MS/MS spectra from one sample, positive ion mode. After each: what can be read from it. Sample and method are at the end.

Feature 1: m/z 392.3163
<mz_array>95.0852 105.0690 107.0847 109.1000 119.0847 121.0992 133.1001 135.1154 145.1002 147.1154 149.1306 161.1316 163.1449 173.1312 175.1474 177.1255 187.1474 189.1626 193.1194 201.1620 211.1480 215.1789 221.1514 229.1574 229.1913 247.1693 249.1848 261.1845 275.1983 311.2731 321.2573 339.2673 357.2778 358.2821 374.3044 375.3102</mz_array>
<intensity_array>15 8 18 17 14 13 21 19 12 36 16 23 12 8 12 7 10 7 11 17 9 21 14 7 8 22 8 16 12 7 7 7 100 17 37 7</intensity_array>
<ann>"C7H11+" "C8H9+" "C8H11+" "C8H13+" "C9H11+" "C9H13+" "C10H13+" "C10H15+" "C11H13+" "C11H15+" "C11H17+" "C12H17+" "" "C13H17+" "C13H19+" "C12H17O+" "C14H19+" "C14H21+" "" "C15H21+ (C9H21NO3 lost)" "" "C16H23+ (C8H19NO3 lost)" "C14H21O2+ (C10H21NO lost)" "" "" "" "" "C17H25O2+ (C7H17NO lost)" "C18H27O2+ (C6H15NO lost)" "C23H35+ (CH7NO3 lost)" "C24H33+ (H9NO3 lost)" "C24H35O+ (2 H2O + NH3 lost)" "C24H37O2+ (H2O + NH3 lost)" "" "C24H40NO2+ (H2O lost)" ""</ann>
ID: Tentatively CC(CCC(=O)O)C1CCC2C3C(O)CC4CC(N)CCC4(C)C3CCC12C or a related isomer (C24H41NO3, [M+H]+). tR 4.9 min.
Ranked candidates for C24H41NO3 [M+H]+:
- CC(CCC(=O)O)C1CCC2C3C(O)CC4CC(N)CCC4(C)C3CCC12C 0.11
- CC(CCC(=O)O)C1CCC2C3CCC4CC(N)CCC4(C)C3CC(O)C12C 0.08
- other 0.81

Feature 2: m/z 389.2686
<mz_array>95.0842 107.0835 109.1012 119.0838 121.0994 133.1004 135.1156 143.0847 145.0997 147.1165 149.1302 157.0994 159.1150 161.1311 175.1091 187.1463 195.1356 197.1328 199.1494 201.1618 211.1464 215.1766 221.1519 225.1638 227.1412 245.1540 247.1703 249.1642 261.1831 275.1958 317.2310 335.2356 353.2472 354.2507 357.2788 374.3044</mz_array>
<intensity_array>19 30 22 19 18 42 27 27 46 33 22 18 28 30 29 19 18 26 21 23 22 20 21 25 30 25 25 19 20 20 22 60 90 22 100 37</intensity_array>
<ann>"C7H11+" "" "C8H13+" "C9H11+" "C9H13+" "C10H13+" "C10H15+" "C11H11+" "C11H13+" "C11H15+" "C11H17+" "C12H13+" "C12H15+" "C12H17+" "" "C14H19+" "C12H19O2+ (C12H18O2 lost)" "" "" "C15H21+ (C9H16O4 lost)" "C16H19+ (C8H18O4 lost)" "C16H23+ (C8H14O4 lost)" "C14H21O2+ (C10H16O2 lost)" "" "C16H19O+ (C8H18O3 lost)" "" "" "" "C17H25O2+ (C7H12O2 lost)" "" "" "C24H31O+ (3 H2O lost)" "C24H33O2+ (2 H2O lost)" "" "" ""</ann>
ID: The ion is C24H37O4+. Class: Steroids and steroid derivatives. tR 4.9 min.
Ranked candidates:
- 3,12-Diketocholanic acid, CC(CCC(=O)O)C1CCC2C3CCC4CC(=O)CCC4(C)C3CC(=O)C12C as [M+H]+ 0.20
- 3-alpha-7-beta-12-keto, CC(CCC(=O)O)C1CCC2C3C(O)CC4CC(O)CCC4(C)C3CC(=O)C12C as [M+H-H2O]+ 0.08
- CC(CCC(=O)O)C1CCC2C3C(O)C(=O)C4CC(O)CCC4(C)C3CCC12C as [M+H-H2O]+ 0.06
- 3beta-Hydroxy-19-oxochol-5-en-24-oic Acid, CC(CCC(=O)O)C1CCC2C3CC=C4CC(O)CCC4(C=O)C3CCC12C as [M+H]+ 0.04
- 3,7-Diketocholanic acid, CC(CCC(=O)O)C1CCC2C3C(=O)CC4CC(=O)CCC4(C)C3CCC12C as [M+H]+ 0.04
- other 0.58

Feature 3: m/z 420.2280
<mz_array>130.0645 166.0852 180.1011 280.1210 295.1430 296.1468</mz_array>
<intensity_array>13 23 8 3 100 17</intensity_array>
<ann>"C9H8N+" "C9H12NO2+" "C10H14NO2+" "" "C18H19N2O2+ (C7H11NO lost)" ""</ann>
ID: Best ion formula, uncertain: C25H30N3O3+. tR 5.0 min.

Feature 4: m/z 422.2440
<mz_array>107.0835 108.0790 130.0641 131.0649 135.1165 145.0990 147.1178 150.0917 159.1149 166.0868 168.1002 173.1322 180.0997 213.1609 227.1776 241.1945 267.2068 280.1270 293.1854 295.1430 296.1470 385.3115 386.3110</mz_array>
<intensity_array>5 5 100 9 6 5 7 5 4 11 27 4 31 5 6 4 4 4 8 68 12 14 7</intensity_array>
<ann>"" "C7H10N+" "C9H8N+" "" "C10H15+" "C11H13+" "" "" "" "" "C9H14NO2+" "C13H17+" "C10H14NO2+" "C16H21+" "C17H23+ (C8H9N3O3 lost)" "" "" "" "C16H25N2O3+ (C9H7N lost)" "C18H19N2O2+ (C7H13NO lost)" "" "" ""</ann>
ID: Best ion formula, uncertain: C25H32N3O3+. tR 5.1 min.

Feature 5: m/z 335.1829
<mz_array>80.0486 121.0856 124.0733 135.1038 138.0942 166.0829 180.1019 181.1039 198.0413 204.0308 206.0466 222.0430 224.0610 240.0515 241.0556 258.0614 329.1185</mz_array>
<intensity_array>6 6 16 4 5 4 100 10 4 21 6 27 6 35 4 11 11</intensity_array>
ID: Small ions: 121.0856 C5H13O3+, 80.0486 C5H6N+. tR 5.3 min.

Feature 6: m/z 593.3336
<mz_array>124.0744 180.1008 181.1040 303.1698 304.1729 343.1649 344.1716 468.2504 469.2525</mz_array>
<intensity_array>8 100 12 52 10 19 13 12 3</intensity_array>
<ann>"C7H10NO+" "C10H14NO2+" "" "C17H23N2O3+" "" "" "C22H22N3O+" "C31H34NO3+ (C2H11N3O3 lost)" ""</ann>
ID: [M+H]+ of C33H44N4O6; best candidate, uncertain: Urobilinogen, CCC1=C(C)C(Cc2[nH]c(Cc3[nH]c(CC4NC(=O)C(C)=C4CC)c(C)c3CCC(=O)O)c(CCC(=O)O)c2C)NC1=O. tR 5.3 min.
Ranked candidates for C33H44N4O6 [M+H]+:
- Urobilinogen, CCC1=C(C)C(Cc2[nH]c(Cc3[nH]c(CC4NC(=O)C(C)=C4CC)c(C)c3CCC(=O)O)c(CCC(=O)O)c2C)NC1=O 0.65
- CCC1=C(C)C(Cc2[nH]c(Cc3[nH]c(CC4NC(=O)C(CC)=C4C)c(C)c3CCC(=O)O)c(CCC(=O)O)c2C)NC1=O 0.06
- other 0.29

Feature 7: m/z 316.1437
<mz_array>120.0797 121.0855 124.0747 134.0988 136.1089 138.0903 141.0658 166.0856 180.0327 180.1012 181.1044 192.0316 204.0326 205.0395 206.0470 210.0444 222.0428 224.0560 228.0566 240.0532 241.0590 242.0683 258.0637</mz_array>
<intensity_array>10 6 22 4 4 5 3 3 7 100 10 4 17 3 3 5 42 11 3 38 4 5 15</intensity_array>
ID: Reads as calcium adduct ion (CaC13H26NO5+). tR 5.3 min.

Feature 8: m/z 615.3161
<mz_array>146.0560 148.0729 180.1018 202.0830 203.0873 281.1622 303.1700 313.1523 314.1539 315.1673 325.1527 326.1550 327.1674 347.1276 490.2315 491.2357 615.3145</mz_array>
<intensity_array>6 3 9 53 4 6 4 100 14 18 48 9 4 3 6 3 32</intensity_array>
<ann>"" "" "C10H14NO2+" "C10H13NNaO2+" "" "" "" "" "" "" "" "" "" "" "" "" "C33H44N4NaO6+ precursor"</ann>
ID: [M+Na]+ of C33H44N4O6, probably Urobilinogen, CCC1=C(C)C(Cc2[nH]c(Cc3[nH]c(CC4NC(=O)C(C)=C4CC)c(C)c3CCC(=O)O)c(CCC(=O)O)c2C)NC1=O. Class: Tetrapyrroles and derivatives. tR 5.3 min.
Ranked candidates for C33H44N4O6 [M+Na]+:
- Urobilinogen, CCC1=C(C)C(Cc2[nH]c(Cc3[nH]c(CC4NC(=O)C(C)=C4CC)c(C)c3CCC(=O)O)c(CCC(=O)O)c2C)NC1=O 0.71
- CCC1=C(C)C(Cc2[nH]c(Cc3[nH]c(CC4NC(=O)C(CC)=C4C)c(C)c3CCC(=O)O)c(CCC(=O)O)c2C)NC1=O 0.08
- other 0.21

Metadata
Organism or sample type: Homo sapiens
Instrument: impact
Study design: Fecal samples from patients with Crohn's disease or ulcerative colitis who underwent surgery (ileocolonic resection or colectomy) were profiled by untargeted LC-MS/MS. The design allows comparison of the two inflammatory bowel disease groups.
Sample: clinical group: Crohn's disease; material: feces; treatment: surgery (ileocolonic resection or colectomy)
Project: SEED Grants - IBD Fecal
